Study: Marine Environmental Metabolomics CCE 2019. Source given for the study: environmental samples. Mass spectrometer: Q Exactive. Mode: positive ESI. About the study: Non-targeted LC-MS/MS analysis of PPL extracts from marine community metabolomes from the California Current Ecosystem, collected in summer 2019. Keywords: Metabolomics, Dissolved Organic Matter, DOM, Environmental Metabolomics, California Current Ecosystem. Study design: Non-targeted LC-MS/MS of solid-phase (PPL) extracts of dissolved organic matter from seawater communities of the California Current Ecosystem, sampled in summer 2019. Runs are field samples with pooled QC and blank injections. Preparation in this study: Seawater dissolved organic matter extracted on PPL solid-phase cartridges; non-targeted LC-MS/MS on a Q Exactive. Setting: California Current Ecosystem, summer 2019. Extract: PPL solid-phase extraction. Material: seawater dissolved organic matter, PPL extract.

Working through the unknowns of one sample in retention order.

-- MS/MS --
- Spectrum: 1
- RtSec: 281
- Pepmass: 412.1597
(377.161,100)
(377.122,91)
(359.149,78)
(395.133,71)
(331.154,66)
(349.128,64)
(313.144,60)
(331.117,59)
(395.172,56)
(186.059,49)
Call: Precursor loses NH3 to 395.133. Likely formula C19H22O9 ([M+NH4]+, ion C19H26NO9+).

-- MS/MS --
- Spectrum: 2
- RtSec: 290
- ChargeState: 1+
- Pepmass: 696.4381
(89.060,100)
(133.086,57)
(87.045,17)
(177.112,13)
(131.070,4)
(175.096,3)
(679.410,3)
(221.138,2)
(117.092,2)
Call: Likely HO-PEG15-OH, OCCOCCOCCOCCOCCOCCOCCOCCOCCOCCOCCOCCOCCOCCOCCO (C30H62O16, [M+NH4]+). Class: Organooxygen compounds.
Structure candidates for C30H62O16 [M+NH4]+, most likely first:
HO-PEG15-OH, OCCOCCOCCOCCOCCOCCOCCOCCOCCOCCOCCOCCOCCOCCOCCO (0.89)
other (0.11)

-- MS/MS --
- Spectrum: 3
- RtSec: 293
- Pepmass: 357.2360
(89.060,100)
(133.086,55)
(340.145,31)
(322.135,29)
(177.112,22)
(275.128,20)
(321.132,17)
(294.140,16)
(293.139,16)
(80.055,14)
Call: Low-mass fragments fit 89.060 C4H9O2+.

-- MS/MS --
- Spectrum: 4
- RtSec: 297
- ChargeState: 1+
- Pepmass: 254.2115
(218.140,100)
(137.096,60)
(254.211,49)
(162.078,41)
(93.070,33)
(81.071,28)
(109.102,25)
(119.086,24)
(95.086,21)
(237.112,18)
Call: Main product ions: 137.096 C9H13O+, 93.070 C7H9+, 81.071 C6H9+. Likely formula C15H24O2 ([M+NH4]+, ion C15H28NO2+).

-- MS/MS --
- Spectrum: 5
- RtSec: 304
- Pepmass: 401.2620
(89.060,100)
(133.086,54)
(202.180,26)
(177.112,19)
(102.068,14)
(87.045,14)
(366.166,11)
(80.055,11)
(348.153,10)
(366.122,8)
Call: Low-mass fragments fit 89.060 C4H9O2+, 87.045 C4H7O2+.

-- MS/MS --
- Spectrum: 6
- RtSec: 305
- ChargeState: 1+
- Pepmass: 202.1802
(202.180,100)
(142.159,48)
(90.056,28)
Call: Precursor loses C2H4O2 to 142.159. Assigned ions: 142.159 C9H20N+, 90.056 C3H8NO2+. Likely formula C11H23NO2 ([M+H]+, ion C11H24NO2+). Class: Carboxylic acids and derivatives.

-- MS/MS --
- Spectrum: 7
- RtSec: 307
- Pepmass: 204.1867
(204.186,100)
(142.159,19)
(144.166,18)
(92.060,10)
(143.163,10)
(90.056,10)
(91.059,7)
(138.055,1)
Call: Precursor loses C2H4O2 to 144.166. Tentative composition C11H24NO2+. What was isolated is the M+2 isotope of that ion.

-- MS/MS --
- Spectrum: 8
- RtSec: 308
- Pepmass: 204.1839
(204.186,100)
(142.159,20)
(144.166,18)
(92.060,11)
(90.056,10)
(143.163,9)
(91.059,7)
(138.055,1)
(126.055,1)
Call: Low-mass fragments fit 142.159 C9H20N+.

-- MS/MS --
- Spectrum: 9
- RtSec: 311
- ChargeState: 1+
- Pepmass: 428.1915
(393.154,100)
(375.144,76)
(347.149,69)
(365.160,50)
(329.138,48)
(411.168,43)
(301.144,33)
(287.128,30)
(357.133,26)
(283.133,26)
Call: Likely formula C20H26O9 ([M+NH4]+, ion C20H30NO9+).

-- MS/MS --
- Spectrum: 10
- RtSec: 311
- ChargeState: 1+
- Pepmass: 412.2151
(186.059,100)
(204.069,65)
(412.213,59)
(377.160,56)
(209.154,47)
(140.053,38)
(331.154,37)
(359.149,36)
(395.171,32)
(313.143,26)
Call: Not annotated.

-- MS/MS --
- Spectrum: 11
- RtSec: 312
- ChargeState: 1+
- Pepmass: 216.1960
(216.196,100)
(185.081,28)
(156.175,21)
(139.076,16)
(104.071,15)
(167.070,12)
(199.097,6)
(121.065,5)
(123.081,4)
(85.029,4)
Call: Precursor loses C2H4O2 to 156.175. Likely formula C12H25NO2 ([M+H]+, ion C12H26NO2+).

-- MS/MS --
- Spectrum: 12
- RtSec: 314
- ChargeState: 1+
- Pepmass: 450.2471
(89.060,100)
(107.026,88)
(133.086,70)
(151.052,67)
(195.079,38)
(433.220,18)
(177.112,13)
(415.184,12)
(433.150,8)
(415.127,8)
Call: Likely OCCOCCOCCOCCOCCOCCOCCOCCOCCCl (C18H37ClO9, [M+NH4]+). Class: Organooxygen compounds.
Structure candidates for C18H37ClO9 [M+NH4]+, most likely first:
OCCOCCOCCOCCOCCOCCOCCOCCOCCCl (0.75)
other (0.25)

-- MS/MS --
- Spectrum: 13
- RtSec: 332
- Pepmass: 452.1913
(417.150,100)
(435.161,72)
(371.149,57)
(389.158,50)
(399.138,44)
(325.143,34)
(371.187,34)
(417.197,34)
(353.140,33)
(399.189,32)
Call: Assigned ions: 371.149 C21H23O6+, 353.140 C21H21O5+. Composition C22H30NO9+; not identified further.

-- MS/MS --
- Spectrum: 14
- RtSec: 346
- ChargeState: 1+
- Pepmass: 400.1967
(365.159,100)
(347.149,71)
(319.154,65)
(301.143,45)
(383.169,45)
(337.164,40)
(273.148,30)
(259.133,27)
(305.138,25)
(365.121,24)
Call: Likely formula C19H26O8 ([M+NH4]+, ion C19H30NO8+).

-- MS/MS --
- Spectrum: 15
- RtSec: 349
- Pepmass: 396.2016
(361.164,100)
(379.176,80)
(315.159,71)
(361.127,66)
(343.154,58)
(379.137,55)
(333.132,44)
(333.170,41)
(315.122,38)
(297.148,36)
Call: Precursor loses NH3 to 379.176, H2O + NH3 to 361.164. Likely formula C20H26O7 ([M+NH4]+, ion C20H30NO7+).

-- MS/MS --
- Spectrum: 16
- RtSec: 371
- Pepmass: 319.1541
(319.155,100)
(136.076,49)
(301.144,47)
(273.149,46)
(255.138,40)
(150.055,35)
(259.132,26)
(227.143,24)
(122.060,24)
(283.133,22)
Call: Precursor loses H2O to 301.144, 2 H2O to 283.133, CH2O2 to 273.149, CH2O2 + H2O to 255.138. Fragments: 301.144 C18H21O4+, 273.149 C17H21O3+, 227.143 C16H19O+. Composition C18H23O5+; not identified further. Possibly formed in the source.

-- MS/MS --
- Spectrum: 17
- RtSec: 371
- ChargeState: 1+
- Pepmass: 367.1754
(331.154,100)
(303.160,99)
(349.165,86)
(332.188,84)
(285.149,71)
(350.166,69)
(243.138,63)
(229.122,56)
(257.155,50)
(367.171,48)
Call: Precursor loses H2O to 349.165, CH2O2 + H2O to 303.160. Likely formula C19H26O7 ([M+H]+, ion C19H27O7+).

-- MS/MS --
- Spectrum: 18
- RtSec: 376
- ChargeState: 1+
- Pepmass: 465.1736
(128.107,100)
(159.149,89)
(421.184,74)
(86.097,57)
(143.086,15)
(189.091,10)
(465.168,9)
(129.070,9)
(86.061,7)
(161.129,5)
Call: Tentative composition C21H33Cl2N2O5+. What was isolated is the M+2 isotope of that ion.

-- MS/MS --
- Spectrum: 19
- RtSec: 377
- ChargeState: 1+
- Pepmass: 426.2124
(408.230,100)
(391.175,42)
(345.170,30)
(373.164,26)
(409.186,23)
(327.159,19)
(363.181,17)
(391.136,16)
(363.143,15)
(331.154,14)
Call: Likely formula C21H28O8 ([M+NH4]+, ion C21H32NO8+).

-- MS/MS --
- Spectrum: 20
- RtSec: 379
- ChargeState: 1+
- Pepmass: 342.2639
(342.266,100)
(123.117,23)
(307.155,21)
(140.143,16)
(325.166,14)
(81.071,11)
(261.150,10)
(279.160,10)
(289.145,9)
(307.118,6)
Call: Composition C19H36NO4+; not identified further.

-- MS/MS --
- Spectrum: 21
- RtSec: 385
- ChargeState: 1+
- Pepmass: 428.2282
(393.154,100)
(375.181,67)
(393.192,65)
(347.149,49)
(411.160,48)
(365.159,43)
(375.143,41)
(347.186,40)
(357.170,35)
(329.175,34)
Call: Precursor loses H2O + NH3 to 393.192. Assigned ions: 393.192 C21H29O7+, 375.181 C21H27O6+. Tentative composition C21H34NO8+.

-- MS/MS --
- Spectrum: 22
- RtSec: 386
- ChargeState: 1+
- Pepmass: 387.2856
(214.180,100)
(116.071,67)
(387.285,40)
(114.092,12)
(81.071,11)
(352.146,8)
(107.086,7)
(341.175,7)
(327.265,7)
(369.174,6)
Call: Candidate ion formulas, none certain: C20H39N2O5+ 0.56. The first would be C20H38N2O5 as [M+H]+. Assuming C20H39N2O5+: fragments: 214.180 C12H24NO2+, 116.071 C5H10NO2+.

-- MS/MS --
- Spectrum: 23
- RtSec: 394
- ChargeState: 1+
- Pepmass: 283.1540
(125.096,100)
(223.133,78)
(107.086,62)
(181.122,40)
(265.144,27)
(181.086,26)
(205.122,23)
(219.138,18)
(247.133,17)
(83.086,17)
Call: Precursor loses H2O to 265.144, 2 H2O to 247.133, C2H4O2 to 223.133, CH2O2 + H2O to 219.138. Likely formula C15H22O5 ([M+H]+, ion C15H23O5+).
Structure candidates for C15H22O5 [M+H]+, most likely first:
artemisinin, CC1CCC2C(C)C(=O)OC3OC4(C)CCC1C32OO4 (0.09)
CC1CCC2CC(=O)OC3(C)OC4(C)CCC1C23OO4 (0.04)
CC1COC2OC3(C)CCC4C(C)C(=O)CC1C24OO3 (0.04)
other (0.83)

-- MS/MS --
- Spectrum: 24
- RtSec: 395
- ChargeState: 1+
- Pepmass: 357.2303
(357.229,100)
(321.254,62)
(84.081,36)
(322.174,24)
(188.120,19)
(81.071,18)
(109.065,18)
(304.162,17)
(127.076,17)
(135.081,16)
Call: Precursor loses HCl to 321.254. Low-mass fragments fit 135.081 C9H11O+, 127.076 C7H11O2+, 109.065 C7H9O+, 84.081 C5H10N+, 81.071 C6H9+.

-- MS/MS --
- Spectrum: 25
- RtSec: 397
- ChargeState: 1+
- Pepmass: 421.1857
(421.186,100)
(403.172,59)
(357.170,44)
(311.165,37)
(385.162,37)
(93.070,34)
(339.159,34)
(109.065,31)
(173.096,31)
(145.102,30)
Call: Precursor loses CH2O2 + H2O to 357.170. Assigned ions: 357.170 C21H25O5+, 311.165 C20H23O3+, 109.065 C7H9O+, 93.070 C7H9+. Likely formula C22H28O8 ([M+H]+, ion C22H29O8+).

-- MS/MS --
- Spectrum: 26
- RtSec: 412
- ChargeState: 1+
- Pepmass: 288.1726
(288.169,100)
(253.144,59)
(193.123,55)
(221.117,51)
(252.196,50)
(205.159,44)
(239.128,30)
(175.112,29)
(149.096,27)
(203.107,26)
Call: Low-mass fragments fit 149.096 C10H13O+.

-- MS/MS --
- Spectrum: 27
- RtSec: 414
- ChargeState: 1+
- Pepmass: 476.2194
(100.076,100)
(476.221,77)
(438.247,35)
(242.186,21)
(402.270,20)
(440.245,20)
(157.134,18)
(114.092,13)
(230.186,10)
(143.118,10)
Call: Precursor loses HCl to 440.245. Low-mass fragments fit 157.134 C8H17N2O+, 143.118 C7H15N2O+, 114.092 C6H12NO+, 100.076 C5H10NO+.

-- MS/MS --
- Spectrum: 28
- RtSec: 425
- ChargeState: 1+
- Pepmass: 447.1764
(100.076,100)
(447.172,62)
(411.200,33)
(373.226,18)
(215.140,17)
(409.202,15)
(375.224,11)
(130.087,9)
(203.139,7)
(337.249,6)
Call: Precursor loses HCl to 411.200. Low-mass fragments fit 130.087 C6H12NO2+, 100.076 C5H10NO+.

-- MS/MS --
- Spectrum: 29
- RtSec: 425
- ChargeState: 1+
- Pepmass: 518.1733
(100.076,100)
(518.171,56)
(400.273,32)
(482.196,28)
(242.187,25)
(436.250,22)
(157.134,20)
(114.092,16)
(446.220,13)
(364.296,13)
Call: Low-mass fragments fit 157.134 C8H17N2O+, 114.092 C6H12NO+, 100.076 C5H10NO+.

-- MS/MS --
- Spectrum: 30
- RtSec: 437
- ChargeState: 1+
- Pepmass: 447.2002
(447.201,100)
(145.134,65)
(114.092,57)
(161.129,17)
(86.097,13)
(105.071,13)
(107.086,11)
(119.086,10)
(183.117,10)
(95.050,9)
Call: Low-mass fragments fit 161.129 C7H17N2O2+, 145.134 C7H17N2O+, 119.086 C9H11+, 114.092 C6H12NO+, 107.086 C8H11+, 105.071 C8H9+, 95.050 C6H7O+, 86.097 C5H12N+. Candidate ion formulas, none certain: C23H28N4NaO4+ 0.09.
